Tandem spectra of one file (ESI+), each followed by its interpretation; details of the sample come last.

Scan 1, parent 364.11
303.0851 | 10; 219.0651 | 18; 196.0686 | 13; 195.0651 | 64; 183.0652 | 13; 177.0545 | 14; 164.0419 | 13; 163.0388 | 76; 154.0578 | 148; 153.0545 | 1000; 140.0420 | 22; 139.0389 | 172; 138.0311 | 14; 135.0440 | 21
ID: By mass alone: 139.0389 C7H7O3+. No confident formula. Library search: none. Retention time: 2.0 min.

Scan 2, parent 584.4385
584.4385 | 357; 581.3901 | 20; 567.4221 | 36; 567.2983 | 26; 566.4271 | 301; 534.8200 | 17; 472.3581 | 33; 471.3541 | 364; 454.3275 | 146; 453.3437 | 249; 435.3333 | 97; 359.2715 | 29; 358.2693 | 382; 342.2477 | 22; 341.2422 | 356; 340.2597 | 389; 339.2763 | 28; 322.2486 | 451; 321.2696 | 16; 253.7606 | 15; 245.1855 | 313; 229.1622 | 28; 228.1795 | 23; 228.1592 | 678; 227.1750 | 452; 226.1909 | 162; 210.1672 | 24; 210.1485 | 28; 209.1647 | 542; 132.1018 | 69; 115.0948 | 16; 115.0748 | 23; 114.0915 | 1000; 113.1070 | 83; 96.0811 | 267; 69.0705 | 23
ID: By mass alone: 132.1018 C6H14NO2+, 114.0915 C6H12NO+, 113.1070 C6H13N2+, 96.0811 C6H10N+. No confident formula. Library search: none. Retention time: 1.9 min.

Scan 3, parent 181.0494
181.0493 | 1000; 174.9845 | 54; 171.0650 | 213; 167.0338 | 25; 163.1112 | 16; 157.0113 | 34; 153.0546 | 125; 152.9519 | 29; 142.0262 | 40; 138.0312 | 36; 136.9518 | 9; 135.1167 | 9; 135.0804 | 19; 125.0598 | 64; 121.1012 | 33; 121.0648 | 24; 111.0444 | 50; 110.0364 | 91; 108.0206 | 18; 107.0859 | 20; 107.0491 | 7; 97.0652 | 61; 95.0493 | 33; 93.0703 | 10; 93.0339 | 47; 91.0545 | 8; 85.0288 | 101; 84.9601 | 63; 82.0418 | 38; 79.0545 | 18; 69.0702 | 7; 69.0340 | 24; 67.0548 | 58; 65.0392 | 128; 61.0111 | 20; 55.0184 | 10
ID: By mass alone: 153.0546 C8H9O3+, 125.0598 C7H9O2+, 121.0648 C8H9O+, 111.0444 C6H7O2+, 97.0652 C6H9O+, 95.0493 C6H7O+, 93.0339 C6H5O+, 85.0288 C4H5O2+, 79.0545 C6H7+, 69.0340 C4H5O+, 67.0548 C5H7+, 65.0392 C5H5+. No confident formula. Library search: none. Retention time: 2.0 min.

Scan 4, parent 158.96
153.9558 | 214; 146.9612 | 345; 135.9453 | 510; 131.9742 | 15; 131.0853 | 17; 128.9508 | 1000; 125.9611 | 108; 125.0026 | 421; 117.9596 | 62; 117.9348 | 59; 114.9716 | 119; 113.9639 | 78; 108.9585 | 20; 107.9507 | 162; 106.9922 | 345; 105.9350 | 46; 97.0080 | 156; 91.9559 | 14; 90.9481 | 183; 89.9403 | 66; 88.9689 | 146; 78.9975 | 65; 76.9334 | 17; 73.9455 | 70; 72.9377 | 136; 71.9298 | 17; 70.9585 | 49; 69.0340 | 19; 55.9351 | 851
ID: Reads as inorganic or metal-containing ion. Estimated probability 0.80. Retention time: 1.7 min.

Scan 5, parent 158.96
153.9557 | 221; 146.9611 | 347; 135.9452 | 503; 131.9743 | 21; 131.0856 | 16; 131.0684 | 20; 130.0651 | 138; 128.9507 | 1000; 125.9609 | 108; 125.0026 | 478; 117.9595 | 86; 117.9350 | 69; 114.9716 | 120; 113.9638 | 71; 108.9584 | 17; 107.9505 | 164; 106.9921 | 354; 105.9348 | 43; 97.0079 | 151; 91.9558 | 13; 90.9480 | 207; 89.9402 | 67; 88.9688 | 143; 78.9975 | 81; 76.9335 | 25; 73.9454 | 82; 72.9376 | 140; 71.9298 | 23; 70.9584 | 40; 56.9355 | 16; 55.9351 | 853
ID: Reads as inorganic or metal-containing ion. Estimated probability 0.80. Retention time: 1.9 min.

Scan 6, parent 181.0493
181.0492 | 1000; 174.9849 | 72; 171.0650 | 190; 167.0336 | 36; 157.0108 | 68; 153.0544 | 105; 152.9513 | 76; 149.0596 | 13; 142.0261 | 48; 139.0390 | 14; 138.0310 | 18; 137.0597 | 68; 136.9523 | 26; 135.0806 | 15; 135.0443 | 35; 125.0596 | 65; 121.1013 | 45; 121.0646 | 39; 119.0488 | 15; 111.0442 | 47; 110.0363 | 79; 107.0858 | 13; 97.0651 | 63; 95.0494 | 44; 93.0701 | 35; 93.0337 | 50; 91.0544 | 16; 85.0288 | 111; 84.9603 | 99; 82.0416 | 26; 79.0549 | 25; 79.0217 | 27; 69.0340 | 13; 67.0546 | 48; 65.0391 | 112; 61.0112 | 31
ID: By mass alone: 139.0390 C7H7O3+, 125.0596 C7H9O2+, 121.0646 C8H9O+, 111.0442 C6H7O2+, 97.0651 C6H9O+, 95.0494 C6H7O+, 93.0701 C7H9+, 93.0337 C6H5O+, 91.0544 C7H7+, 85.0288 C4H5O2+, 79.0549 C6H7+, 69.0340 C4H5O+, 67.0546 C5H7+, 65.0391 C5H5+. No confident formula. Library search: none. Retention time: 1.8 min.

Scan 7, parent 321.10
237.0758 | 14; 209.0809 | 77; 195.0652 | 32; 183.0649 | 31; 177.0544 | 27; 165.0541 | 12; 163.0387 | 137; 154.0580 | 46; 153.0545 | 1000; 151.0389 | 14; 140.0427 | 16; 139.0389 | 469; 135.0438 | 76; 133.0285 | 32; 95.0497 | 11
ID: By mass alone: 153.0545 C8H9O3+, 139.0389 C7H7O3+. No confident formula. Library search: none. Retention time: 2.0 min.

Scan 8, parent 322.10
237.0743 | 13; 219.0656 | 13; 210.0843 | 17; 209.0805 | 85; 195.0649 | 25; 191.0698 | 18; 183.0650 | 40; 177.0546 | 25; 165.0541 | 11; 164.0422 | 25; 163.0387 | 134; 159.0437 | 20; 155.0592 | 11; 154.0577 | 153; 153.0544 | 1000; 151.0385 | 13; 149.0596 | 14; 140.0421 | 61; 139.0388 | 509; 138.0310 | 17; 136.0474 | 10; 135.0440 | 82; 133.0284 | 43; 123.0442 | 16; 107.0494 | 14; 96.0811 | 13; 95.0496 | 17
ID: [M+H]+ of C16H16O7; best candidate, uncertain: 4'-Methyl-epigallocatechin, COc1c(O)cc(C2Oc3cc(O)cc(O)c3CC2O)cc1O. The selected precursor is its M+1 isotope peak. Estimated probability 0.66. Retention time: 1.7 min.

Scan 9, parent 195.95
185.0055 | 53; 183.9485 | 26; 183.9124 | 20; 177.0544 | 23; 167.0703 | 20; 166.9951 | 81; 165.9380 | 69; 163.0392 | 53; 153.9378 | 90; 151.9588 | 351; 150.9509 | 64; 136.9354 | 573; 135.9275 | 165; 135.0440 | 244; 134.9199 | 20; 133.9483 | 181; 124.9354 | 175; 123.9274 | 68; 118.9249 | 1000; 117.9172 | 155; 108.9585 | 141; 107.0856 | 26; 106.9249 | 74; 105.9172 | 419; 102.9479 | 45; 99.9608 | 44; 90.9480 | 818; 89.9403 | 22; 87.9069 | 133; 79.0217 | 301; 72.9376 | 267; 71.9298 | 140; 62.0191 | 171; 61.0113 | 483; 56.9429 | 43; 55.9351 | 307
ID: Reads as inorganic or metal-containing ion. Estimated probability 0.80. Retention time: 1.8 min.

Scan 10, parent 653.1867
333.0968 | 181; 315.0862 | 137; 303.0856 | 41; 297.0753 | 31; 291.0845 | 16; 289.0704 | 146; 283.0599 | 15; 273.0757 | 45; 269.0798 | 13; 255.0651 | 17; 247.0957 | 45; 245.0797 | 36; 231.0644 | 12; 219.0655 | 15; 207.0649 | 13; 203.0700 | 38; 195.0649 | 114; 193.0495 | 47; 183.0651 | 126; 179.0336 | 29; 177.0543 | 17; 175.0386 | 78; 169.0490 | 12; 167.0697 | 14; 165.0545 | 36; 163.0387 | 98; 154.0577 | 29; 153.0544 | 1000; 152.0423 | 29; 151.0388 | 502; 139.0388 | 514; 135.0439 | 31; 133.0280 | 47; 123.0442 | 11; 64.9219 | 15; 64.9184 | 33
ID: By mass alone: 139.0388 C7H7O3+. No confident formula. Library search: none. Retention time: 1.8 min.

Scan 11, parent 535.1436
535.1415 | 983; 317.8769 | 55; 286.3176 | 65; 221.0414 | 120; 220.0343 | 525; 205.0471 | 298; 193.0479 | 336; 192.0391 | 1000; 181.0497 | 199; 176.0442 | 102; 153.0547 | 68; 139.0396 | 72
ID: By mass alone: 153.0547 C8H9O3+, 139.0396 C7H7O3+. No confident formula. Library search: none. Retention time: 2.0 min.

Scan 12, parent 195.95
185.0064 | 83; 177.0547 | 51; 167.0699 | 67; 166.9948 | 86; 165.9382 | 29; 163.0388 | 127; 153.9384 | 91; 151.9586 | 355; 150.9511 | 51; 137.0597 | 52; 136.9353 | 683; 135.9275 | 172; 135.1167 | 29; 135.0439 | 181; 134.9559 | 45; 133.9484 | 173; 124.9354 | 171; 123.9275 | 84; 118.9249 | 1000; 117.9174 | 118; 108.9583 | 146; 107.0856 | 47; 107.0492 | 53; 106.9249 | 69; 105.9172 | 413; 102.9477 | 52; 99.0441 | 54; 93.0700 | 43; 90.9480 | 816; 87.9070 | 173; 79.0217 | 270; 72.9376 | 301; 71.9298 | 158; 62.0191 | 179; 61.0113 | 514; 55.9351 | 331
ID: Reads as inorganic or metal-containing ion. Estimated probability 0.80. Retention time: 1.8 min.

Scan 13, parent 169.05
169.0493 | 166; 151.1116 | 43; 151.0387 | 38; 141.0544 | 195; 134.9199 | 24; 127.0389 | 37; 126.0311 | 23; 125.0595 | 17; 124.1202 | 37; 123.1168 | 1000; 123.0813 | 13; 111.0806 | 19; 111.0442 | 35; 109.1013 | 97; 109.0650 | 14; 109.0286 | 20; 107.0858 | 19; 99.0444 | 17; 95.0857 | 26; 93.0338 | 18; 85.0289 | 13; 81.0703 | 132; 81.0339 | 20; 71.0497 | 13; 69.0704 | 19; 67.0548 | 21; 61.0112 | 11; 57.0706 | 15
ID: By mass alone: 81.0703 C6H9+. No confident formula. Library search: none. Retention time: 1.8 min.

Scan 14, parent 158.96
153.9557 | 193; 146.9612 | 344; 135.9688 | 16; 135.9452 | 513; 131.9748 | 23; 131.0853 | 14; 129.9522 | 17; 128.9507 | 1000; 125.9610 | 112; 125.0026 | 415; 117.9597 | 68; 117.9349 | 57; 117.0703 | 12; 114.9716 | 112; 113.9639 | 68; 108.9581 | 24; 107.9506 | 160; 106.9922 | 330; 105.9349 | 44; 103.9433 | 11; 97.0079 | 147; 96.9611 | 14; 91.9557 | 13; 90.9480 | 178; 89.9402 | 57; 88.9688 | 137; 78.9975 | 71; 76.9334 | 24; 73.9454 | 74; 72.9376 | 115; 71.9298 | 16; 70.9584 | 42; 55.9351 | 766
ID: Reads as inorganic or metal-containing ion. Estimated probability 0.80. Retention time: 1.8 min.

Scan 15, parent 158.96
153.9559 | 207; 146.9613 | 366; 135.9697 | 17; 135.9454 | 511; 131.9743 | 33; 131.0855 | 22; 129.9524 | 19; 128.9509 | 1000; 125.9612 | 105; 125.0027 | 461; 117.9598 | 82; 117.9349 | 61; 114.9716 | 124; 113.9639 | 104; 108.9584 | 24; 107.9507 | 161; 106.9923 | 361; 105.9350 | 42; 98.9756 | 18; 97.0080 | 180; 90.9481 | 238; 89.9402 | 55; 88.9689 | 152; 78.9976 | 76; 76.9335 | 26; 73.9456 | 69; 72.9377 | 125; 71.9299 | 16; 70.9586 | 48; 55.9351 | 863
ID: Reads as inorganic or metal-containing ion. Estimated probability 0.80. Retention time: 2.0 min.

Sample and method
Organism or sample type: Euphorbiaceae
Instrument: Q-Exactive Plus
Preparation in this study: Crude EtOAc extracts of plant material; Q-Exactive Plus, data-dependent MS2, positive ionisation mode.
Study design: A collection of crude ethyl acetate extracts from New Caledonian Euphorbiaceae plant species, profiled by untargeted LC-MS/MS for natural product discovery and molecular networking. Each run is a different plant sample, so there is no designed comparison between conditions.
Setting: New Caledonia
Material: plant crude extract
Method: Q-Exactive Plus, ddMS2, positive mode
Extract: ethyl acetate
Title: New Caledonian Euphorbiaceae part1
